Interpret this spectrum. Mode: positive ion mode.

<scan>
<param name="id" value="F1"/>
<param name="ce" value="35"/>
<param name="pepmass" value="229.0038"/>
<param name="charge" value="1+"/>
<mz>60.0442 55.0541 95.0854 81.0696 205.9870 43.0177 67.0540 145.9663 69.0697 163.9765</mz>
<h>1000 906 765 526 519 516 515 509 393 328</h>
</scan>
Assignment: Unassigned. RT = 387 s

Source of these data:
Species: Homo sapiens
Acquired on: Thermo Orbitrap Fusion Lumos Tribrid
Study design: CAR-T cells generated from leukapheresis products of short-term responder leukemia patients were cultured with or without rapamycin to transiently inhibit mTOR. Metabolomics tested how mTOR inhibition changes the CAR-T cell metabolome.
Material: CAR-T cells
Method: HILIC positive mode
Treatment: untreated control
Health: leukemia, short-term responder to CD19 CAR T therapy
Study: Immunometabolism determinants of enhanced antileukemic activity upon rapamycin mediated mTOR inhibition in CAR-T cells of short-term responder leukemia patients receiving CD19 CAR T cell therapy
